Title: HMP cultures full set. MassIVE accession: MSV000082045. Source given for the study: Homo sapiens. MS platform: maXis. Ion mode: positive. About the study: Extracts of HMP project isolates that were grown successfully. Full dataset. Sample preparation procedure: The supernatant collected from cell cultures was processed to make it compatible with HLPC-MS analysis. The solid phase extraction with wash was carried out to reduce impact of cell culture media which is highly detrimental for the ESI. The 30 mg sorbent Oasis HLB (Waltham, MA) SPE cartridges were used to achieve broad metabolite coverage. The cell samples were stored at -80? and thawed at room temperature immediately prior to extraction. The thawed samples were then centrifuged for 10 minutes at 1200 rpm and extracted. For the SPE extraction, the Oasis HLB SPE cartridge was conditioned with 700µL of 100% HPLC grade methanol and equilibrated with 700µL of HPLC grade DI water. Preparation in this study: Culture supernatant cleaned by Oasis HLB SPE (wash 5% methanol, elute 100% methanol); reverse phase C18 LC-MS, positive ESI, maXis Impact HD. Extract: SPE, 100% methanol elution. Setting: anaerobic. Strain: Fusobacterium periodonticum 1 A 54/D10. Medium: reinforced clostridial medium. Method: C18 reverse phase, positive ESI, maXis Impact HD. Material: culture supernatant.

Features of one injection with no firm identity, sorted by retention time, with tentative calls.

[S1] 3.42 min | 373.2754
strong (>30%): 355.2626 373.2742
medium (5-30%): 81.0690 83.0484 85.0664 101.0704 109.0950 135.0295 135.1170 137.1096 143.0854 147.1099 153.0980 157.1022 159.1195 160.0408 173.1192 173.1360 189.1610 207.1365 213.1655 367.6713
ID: Peaks explained: 355.2626 C24H35O2+, 157.1022 C12H13+, 135.1170 C10H15+. Best ion formula, uncertain: C24H37O3+.

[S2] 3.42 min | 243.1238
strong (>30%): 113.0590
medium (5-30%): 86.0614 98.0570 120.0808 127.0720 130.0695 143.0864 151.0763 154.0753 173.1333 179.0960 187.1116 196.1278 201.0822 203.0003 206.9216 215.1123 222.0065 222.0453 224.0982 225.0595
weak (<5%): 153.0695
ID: Low-mass fragments fit 173.1333 C13H17+, 120.0808 C8H10N+. Often a marker: 120.0808 (phenylalanine immonium); isomers are possible. No formula scored well. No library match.

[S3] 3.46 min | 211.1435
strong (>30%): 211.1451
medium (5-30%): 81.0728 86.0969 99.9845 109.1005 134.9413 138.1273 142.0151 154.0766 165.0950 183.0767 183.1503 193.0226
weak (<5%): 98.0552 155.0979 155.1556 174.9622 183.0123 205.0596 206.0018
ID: Main product ions: 183.1503 C10H19N2O+, 86.0969 C5H12N+. [M+H]+ of C11H18N2O2; a weak lead is Cyclo(proline-leucine), CC(C)CC1NC(=O)C2CCCN2C1=O or something close to it.

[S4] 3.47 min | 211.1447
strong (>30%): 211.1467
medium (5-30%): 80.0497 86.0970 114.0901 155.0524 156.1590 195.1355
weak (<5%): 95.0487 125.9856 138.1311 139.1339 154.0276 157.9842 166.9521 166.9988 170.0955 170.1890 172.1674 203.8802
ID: Low-mass fragments fit 86.0970 C5H12N+, 80.0497 C5H6N+. Often a marker: 86.0970 (leucine or isoleucine immonium); isomers are possible. No formula scored well. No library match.

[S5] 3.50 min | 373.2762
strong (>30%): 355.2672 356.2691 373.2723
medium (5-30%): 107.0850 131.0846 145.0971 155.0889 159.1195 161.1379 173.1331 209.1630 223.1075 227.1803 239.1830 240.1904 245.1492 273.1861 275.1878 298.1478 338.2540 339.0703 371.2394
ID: Precursor loses H2O to 355.2672. Assigned ions: 273.1861 C18H25O2+, 227.1803 C17H23+, 173.1331 C13H17+, 131.0846 C10H11+, 107.0850 C8H11+. Best ion formula, uncertain: C24H37O3+. Some main peaks are unassigned, so the spectrum may be mixed.

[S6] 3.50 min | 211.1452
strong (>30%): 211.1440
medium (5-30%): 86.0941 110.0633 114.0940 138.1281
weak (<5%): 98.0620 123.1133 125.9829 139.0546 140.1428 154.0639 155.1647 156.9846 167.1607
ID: Fragment formulas: 140.1428 C9H18N+, 138.1281 C9H16N+. Best ion formula, uncertain: C11H19N2O2+.

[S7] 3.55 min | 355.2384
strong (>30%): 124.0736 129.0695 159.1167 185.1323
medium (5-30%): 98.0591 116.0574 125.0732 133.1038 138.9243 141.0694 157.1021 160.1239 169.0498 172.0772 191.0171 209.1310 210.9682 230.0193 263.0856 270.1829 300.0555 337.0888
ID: Main product ions: 185.1323 C14H17+, 159.1167 C12H15+, 129.0695 C10H9+, 98.0591 C5H8NO+. Best ion formula, uncertain: C22H31N2O2+.

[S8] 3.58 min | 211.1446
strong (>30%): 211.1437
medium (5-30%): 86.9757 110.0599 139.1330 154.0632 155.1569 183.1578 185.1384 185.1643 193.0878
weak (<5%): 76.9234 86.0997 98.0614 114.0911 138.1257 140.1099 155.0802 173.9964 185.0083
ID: Assigned ions: 114.0911 C6H12NO+, 110.0599 C6H8NO+. Best ion formula, uncertain: C11H19N2O2+.
